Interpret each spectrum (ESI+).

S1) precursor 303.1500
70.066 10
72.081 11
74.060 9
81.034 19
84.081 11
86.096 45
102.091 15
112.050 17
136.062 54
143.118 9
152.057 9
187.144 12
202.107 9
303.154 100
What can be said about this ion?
Fragments with one fitting formula: 112.050 C4H6N3O+, 86.096 C5H12N+, 84.081 C5H10N+, 81.034 C5H5O+, 74.060 C3H8NO+, 72.081 C4H10N+, 70.066 C4H8N+. Possible markers: 86.096 (leucine or isoleucine immonium), 84.081 (lysine or pipecolate immonium), 70.066 (proline immonium). Retention time: 29 s.

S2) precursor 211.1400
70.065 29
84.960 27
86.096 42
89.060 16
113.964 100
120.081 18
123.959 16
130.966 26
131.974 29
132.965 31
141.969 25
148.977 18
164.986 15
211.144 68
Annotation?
Fragments with one fitting formula: 89.060 C4H9O2+, 86.096 C5H12N+, 70.065 C4H8N+. Possible markers: 89.060 (polyethylene glycol unit), 86.096 (leucine or isoleucine immonium), 70.065 (proline immonium). Retention time: 36 s.

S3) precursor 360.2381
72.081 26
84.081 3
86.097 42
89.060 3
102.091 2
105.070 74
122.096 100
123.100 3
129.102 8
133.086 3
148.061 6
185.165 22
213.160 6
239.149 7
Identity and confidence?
Ion formula probably C18H34NO6+. Retention time: 38 s.
Annotated peaks: m/z 105.070 C8H9+ | m/z 239.149 C10H23O6+

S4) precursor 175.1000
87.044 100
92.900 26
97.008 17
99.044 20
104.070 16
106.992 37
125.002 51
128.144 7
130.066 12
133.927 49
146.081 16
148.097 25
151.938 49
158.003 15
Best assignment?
Fragments with one fitting formula: 130.066 C9H8N+. Retention time: 41 s.

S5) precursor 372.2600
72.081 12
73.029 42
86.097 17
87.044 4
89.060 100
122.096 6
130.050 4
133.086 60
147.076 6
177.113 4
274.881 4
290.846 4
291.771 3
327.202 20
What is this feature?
Mass differences fit C2H7N to 327.202. Ranked ion formulas (unconfirmed): C17H34N5O4+, score 0.54. If right, neutral C17H33N5O4, [M+H]+. Under C17H34N5O4+: main product ions: 327.202 C15H27N4O4+, 147.076 C5H11N2O3+, 122.096 C8H12N+, 86.097 C5H12N+, 73.029 C3H5O2+, 72.081 C4H10N+. Retention time: 45 s.

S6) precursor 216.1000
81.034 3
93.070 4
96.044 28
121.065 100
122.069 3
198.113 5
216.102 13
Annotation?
Likely formula C13H13NO2 ([M+H]+, ion C13H14NO2+). Retention time: 46 s.
Annotated peaks: m/z 96.044 C5H6NO+ | m/z 121.065 C8H9O+ | m/z 216.102 C13H14NO2+ precursor

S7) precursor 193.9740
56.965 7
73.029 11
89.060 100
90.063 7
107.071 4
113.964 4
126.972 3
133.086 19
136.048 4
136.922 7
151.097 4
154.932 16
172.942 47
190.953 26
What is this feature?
No annotation. Retention time: 54 s.

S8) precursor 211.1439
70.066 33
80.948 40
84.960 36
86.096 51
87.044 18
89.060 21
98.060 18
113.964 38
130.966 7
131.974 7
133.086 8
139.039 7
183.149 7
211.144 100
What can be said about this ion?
Tentatively Cyclo(proline-leucine), CC(C)CC1NC(=O)C2CCCN2C1=O or a related isomer (C11H18N2O2, [M+H]+). Class: Carboxylic acids and derivatives. Retention time: 58 s.
Structure candidates for C11H18N2O2 [M+H]+, most likely first: Cyclo(proline-leucine), CC(C)CC1NC(=O)C2CCCN2C1=O: 31% | something else: 69%
Annotated peaks: m/z 70.066 C4H8N+ | m/z 86.096 C5H12N+ | m/z 87.044 C4H7O2+ | m/z 98.060 C5H8NO+ | m/z 183.149 C10H19N2O+ | m/z 211.144 C11H19N2O2+ precursor

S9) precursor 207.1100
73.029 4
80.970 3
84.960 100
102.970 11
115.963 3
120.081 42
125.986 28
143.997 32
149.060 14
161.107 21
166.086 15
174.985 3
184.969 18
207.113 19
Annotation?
Ion formula C9H16N2NaO2+; adduct and structure open. Another ion of the same compound would help confirm this. Much of the strong signal is not assigned to this ion. Retention time: 63 s.

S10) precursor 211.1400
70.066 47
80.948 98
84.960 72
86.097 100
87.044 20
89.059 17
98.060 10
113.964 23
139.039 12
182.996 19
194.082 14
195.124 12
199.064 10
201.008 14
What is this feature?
Fragments with one fitting formula: 89.059 C4H9O2+, 87.044 C4H7O2+, 86.097 C5H12N+. Possible markers: 89.059 (polyethylene glycol unit), 86.097 (leucine or isoleucine immonium). Retention time: 69 s.

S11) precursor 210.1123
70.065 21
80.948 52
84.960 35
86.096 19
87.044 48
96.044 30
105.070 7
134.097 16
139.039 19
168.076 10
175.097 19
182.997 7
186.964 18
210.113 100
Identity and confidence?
Likely formula C11H15NO3 ([M+H]+, ion C11H16NO3+). Retention time: 84 s.
Annotated peaks: m/z 70.065 C4H8N+ | m/z 86.096 C5H12N+ | m/z 87.044 C4H7O2+ | m/z 96.044 C5H6NO+ | m/z 105.070 C8H9+ | m/z 134.097 C9H12N+ | m/z 139.039 C7H7O3+ | m/z 210.113 C11H16NO3+ precursor

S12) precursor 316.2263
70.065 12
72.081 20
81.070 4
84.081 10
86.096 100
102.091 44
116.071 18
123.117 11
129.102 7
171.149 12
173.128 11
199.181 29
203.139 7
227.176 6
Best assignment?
Fragments with one fitting formula: 123.117 C9H15+, 116.071 C5H10NO2+, 86.096 C5H12N+, 84.081 C5H10N+, 72.081 C4H10N+, 70.065 C4H8N+. Possible markers: 86.096 (leucine or isoleucine immonium). Ranked ion formulas (unconfirmed): C20H30NO2+, score 0.46. Retention time: 88 s.

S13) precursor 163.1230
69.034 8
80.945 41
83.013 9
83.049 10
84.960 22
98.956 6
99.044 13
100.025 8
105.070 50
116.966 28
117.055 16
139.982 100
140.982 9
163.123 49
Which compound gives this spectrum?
Ion formula probably C10H15N2+. This scan alone may not settle the call. Much of the strong signal is not assigned to this ion. Retention time: 90 s.

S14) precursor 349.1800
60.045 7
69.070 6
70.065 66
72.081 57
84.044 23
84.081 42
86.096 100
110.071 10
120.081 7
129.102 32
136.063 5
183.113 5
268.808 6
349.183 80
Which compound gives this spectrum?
Fragments with one fitting formula: 120.081 C8H10N+, 110.071 C5H8N3+, 86.096 C5H12N+, 84.081 C5H10N+, 84.044 C4H6NO+, 72.081 C4H10N+, 70.065 C4H8N+, 69.070 C5H9+, 60.045 C2H6NO+. Possible markers: 86.096 (leucine or isoleucine immonium), 84.081 (lysine or pipecolate immonium), 84.044 (glutamate or glutamine fragment). Retention time: 98 s.

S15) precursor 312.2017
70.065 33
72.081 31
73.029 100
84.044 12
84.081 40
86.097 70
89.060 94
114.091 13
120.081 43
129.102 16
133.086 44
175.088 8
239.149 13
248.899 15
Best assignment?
Ion formula C13H30NO7+; adduct and structure open. This scan alone may not settle the call. Retention time: 99 s.
Annotated peaks: m/z 73.029 C3H5O2+ | m/z 89.060 C4H9O2+ | m/z 133.086 C6H13O3+ | m/z 239.149 C10H23O6+

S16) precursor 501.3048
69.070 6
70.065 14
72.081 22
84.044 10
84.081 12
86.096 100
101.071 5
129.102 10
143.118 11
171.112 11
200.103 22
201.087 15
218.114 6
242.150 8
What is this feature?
Ion formula probably C22H41N6O7+. Retention time: 101 s.
Annotated peaks: m/z 69.070 C5H9+ | m/z 70.065 C4H8N+ | m/z 72.081 C4H10N+ | m/z 84.044 C4H6NO+ | m/z 84.081 C5H10N+ | m/z 86.096 C5H12N+ | m/z 101.071 C4H9N2O+ | m/z 129.102 C6H13N2O+ | m/z 143.118 C7H15N2O+ | m/z 171.112 C8H15N2O2+ | m/z 200.103 C8H14N3O3+ | m/z 201.087 C8H13N2O4+ | m/z 218.114 C8H16N3O4+ | m/z 242.150 C11H20N3O3+

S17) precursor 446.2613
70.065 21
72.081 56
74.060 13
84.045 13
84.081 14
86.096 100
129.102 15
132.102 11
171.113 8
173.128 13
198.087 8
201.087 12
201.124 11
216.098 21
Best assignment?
Ion formula probably C19H36N5O7+. Retention time: 101 s.
Annotated peaks: m/z 70.065 C4H8N+ | m/z 72.081 C4H10N+ | m/z 74.060 C3H8NO+ | m/z 84.045 C4H6NO+ | m/z 84.081 C5H10N+ | m/z 86.096 C5H12N+ | m/z 129.102 C6H13N2O+ | m/z 132.102 C6H14NO2+ | m/z 171.113 C8H15N2O2+ | m/z 173.128 C8H17N2O2+ | m/z 198.087 C8H12N3O3+ | m/z 201.087 C8H13N2O4+ | m/z 201.124 C9H17N2O3+ | m/z 216.098 C8H14N3O4+

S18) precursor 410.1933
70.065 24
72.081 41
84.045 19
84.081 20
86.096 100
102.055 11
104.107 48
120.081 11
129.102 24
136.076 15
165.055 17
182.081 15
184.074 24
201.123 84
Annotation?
Tentatively Asp-Ile-Tyr, CCC(C)C(NC(=O)C(N)CC(=O)O)C(=O)NC(Cc1ccc(O)cc1)C(=O)O or a related isomer (C19H27N3O7, [M+H]+). Class: Polypeptides. Retention time: 102 s.
Structure candidates for C19H27N3O7 [M+H]+, most likely first: Asp-Ile-Tyr, CCC(C)C(NC(=O)C(N)CC(=O)O)C(=O)NC(Cc1ccc(O)cc1)C(=O)O: 32% | Asp-Leu-Tyr, CC(C)CC(NC(=O)C(N)CC(=O)O)C(=O)NC(Cc1ccc(O)cc1)C(=O)O: 8% | something else: 60%
Annotated peaks: m/z 70.065 C4H8N+ | m/z 72.081 C4H10N+ | m/z 84.045 C4H6NO+ | m/z 84.081 C5H10N+ | m/z 86.096 C5H12N+ | m/z 102.055 C4H8NO2+ | m/z 104.107 C5H14NO+ | m/z 120.081 C8H10N+ | m/z 129.102 C6H13N2O+ | m/z 136.076 C8H10NO+ | m/z 165.055 C9H9O3+ | m/z 182.081 C9H12NO3+ | m/z 184.074 C9H12O4+• | m/z 201.123 C9H17N2O3+

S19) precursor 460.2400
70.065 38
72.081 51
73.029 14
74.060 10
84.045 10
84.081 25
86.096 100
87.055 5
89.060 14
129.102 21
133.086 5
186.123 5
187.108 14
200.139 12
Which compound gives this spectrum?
Ion formula C19H34N5O8+; adduct and structure open. Class: Polypeptides. This scan alone may not settle the call. Retention time: 109 s.
Annotated peaks: m/z 70.065 C4H8N+ | m/z 72.081 C4H10N+ | m/z 73.029 C3H5O2+ | m/z 74.060 C3H8NO+ | m/z 84.045 C4H6NO+ | m/z 84.081 C5H10N+ | m/z 86.096 C5H12N+ | m/z 87.055 C3H7N2O+ | m/z 89.060 C4H9O2+ | m/z 129.102 C6H13N2O+ | m/z 133.086 C6H13O3+ | m/z 186.123 C8H16N3O2+ | m/z 187.108 C8H15N2O3+ | m/z 200.139 C9H18N3O2+

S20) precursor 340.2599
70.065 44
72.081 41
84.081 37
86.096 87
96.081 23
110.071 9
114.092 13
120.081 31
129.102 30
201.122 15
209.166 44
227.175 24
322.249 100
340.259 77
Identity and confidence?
Ion formula probably C18H34N3O3+. Retention time: 109 s.
Structure candidates for C18H33N3O3 [M+H]+, most likely first: O=C1CCCCCNC(=O)CCCCCNC(=O)CCCCCN1: 38% | something else: 62%
Annotated peaks: m/z 70.065 C4H8N+ | m/z 72.081 C4H10N+ | m/z 84.081 C5H10N+ | m/z 86.096 C5H12N+ | m/z 96.081 C6H10N+ | m/z 110.071 C5H8N3+ | m/z 114.092 C6H12NO+ | m/z 120.081 C8H10N+ | m/z 129.102 C6H13N2O+ | m/z 201.122 C9H17N2O3+ | m/z 227.175 C12H23N2O2+ | m/z 322.249 C18H32N3O2+ | m/z 340.259 C18H34N3O3+ precursor

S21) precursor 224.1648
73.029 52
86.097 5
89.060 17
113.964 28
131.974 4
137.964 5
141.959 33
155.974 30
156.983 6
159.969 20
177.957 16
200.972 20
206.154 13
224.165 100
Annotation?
Ion formula probably C13H22NO2+. Retention time: 111 s.

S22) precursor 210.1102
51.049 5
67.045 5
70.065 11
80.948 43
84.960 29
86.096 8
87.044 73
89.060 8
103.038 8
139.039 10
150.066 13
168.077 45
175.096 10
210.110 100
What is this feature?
Likely formula C9H17NO3 ([M+Na]+, ion C9H17NNaO3+). Another ion of the same compound would help confirm this. Retention time: 114 s.
Annotated peaks: m/z 70.065 C4H8N+ | m/z 86.096 C5H12N+ | m/z 87.044 C4H7O2+ | m/z 89.060 C4H9O2+ | m/z 103.038 C4H7O3+ | m/z 210.110 C9H17NNaO3+ precursor

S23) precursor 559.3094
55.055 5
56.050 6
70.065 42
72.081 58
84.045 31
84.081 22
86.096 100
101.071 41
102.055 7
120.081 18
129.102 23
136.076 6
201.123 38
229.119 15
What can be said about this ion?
Ion formula probably C24H43N6O9+. This scan alone may not settle the call. Retention time: 117 s.
Annotated peaks: m/z 55.055 C4H7+ | m/z 56.050 C3H6N+ | m/z 70.065 C4H8N+ | m/z 72.081 C4H10N+ | m/z 84.045 C4H6NO+ | m/z 84.081 C5H10N+ | m/z 86.096 C5H12N+ | m/z 101.071 C4H9N2O+ | m/z 102.055 C4H8NO2+ | m/z 120.081 C8H10N+ | m/z 129.102 C6H13N2O+ | m/z 136.076 C8H10NO+ | m/z 201.123 C9H17N2O3+

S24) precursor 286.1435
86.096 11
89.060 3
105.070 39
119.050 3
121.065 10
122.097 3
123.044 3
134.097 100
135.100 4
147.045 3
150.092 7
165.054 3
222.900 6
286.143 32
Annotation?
[M+H]+ of C17H19NO3; best candidate, uncertain: 3-(4-hydroxyphenyl)-2-(2-phenylethylamino)propanoic acid, O=C(O)C(Cc1ccc(O)cc1)NCCc1ccccc1. Retention time: 118 s.
Structure candidates for C17H19NO3 [M+H]+, most likely first: 3-(4-hydroxyphenyl)-2-(2-phenylethylamino)propanoic acid, O=C(O)C(Cc1ccc(O)cc1)NCCc1ccccc1: 53% | O=C(CCNCCc1ccccc1)c1ccc(O)c(O)c1 (in silico): 5% | something else: 42%
Annotated peaks: m/z 86.096 C5H12N+ | m/z 105.070 C8H9+ | m/z 121.065 C8H9O+ | m/z 134.097 C9H12N+ | m/z 150.092 C9H12NO+ | m/z 286.143 C17H20NO3+ precursor

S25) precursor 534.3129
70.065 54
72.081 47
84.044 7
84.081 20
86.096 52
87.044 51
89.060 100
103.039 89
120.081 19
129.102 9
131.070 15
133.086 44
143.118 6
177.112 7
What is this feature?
Ion formula probably C22H48NO13+. Retention time: 123 s.
Annotated peaks: m/z 87.044 C4H7O2+ | m/z 89.060 C4H9O2+ | m/z 103.039 C4H7O3+ | m/z 131.070 C6H11O3+ | m/z 133.086 C6H13O3+ | m/z 177.112 C8H17O4+

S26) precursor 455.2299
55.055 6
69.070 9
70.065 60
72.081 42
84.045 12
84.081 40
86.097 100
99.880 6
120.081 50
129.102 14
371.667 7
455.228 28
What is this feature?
Fragments with one fitting formula: 120.081 C8H10N+, 86.097 C5H12N+, 84.081 C5H10N+, 84.045 C4H6NO+, 72.081 C4H10N+, 70.065 C4H8N+, 69.070 C5H9+, 55.055 C4H7+. Possible markers: 120.081 (phenylalanine immonium), 86.097 (leucine or isoleucine immonium), 84.081 (lysine or pipecolate immonium). Retention time: 123 s.

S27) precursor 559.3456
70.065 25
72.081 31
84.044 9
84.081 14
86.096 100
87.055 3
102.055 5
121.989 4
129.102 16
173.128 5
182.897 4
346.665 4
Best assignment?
Likely formula C25H46N6O8 ([M+H]+, ion C25H47N6O8+). This scan alone may not settle the call. Retention time: 132 s.
Annotated peaks: m/z 70.065 C4H8N+ | m/z 72.081 C4H10N+ | m/z 84.044 C4H6NO+ | m/z 84.081 C5H10N+ | m/z 86.096 C5H12N+ | m/z 102.055 C4H8NO2+ | m/z 129.102 C6H13N2O+ | m/z 173.128 C8H17N2O2+

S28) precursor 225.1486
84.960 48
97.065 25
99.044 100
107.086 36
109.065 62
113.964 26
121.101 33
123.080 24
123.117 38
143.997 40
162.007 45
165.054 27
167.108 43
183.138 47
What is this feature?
Likely formula C13H20O3 ([M+H]+, ion C13H21O3+). Retention time: 140 s.
Annotated peaks: m/z 97.065 C6H9O+ | m/z 99.044 C5H7O2+ | m/z 107.086 C8H11+ | m/z 109.065 C7H9O+ | m/z 121.101 C9H13+ | m/z 123.080 C8H11O+ | m/z 123.117 C9H15+ | m/z 167.108 C10H15O2+ | m/z 183.138 C11H19O2+

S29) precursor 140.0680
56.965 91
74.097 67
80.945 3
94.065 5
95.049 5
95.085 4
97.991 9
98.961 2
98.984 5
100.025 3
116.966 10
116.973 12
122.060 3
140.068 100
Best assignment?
No confident match or formula. Retention time: 150 s.

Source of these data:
Source given for the study: environmental samples
Mass spectrometer: Q Exactive
Preparation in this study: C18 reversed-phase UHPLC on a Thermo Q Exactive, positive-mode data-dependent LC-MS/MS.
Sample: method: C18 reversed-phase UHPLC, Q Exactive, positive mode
Study: EMP 500 Metabolomics
